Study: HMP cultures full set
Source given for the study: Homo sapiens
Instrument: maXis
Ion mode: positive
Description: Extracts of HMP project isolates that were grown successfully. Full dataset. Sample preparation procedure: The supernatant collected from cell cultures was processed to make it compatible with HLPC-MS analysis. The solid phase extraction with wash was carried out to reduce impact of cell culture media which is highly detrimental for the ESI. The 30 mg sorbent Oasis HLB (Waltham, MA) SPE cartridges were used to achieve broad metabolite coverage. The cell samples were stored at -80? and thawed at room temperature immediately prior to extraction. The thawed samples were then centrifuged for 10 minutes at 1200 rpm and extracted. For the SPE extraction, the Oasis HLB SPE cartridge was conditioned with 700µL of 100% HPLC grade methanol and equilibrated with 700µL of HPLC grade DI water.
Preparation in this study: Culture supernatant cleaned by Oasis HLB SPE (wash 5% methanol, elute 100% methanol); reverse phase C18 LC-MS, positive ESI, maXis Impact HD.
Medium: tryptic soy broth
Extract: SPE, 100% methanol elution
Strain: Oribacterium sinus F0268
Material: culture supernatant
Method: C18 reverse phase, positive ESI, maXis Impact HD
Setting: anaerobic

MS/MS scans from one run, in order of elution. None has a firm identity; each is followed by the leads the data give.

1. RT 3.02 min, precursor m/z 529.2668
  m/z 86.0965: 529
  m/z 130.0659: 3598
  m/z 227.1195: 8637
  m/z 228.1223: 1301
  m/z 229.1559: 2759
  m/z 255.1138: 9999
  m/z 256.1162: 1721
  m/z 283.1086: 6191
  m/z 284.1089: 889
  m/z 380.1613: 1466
Tentative composition C27H37N4O7+. This ion alone may not settle the call.
Assigned peaks: 86.0965 C5H12N+ | 130.0659 C9H8N+ | 227.1195 C14H15N2O+ | 229.1559 C11H21N2O3+ | 255.1138 C15H15N2O2+ | 283.1086 C16H15N2O3+ | 380.1613 C21H22N3O4+

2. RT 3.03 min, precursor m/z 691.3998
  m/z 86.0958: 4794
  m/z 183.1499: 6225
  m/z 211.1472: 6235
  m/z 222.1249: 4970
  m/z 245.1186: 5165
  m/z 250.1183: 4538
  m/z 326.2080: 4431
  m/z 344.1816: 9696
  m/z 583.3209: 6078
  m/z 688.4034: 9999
Fragments with one fitting formula: 86.0958 C5H12N+.

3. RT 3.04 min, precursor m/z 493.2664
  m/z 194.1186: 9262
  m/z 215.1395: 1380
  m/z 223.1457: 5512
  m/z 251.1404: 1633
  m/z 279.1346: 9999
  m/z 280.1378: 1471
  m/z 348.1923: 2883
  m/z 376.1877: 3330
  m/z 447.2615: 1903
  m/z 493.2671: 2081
C24H37N4O7+; most likely C24H36N4O7 as [M+H]+. No structure assigned.
Assigned peaks: 194.1186 C11H16NO2+ | 215.1395 C10H19N2O3+ | 223.1457 C12H19N2O2+ | 251.1404 C13H19N2O3+ | 279.1346 C14H19N2O4+ | 348.1923 C18H26N3O4+ | 376.1877 C19H26N3O5+ | 447.2615 C23H35N4O5+ loss of CH2O2 | 493.2671 C24H37N4O7+ precursor
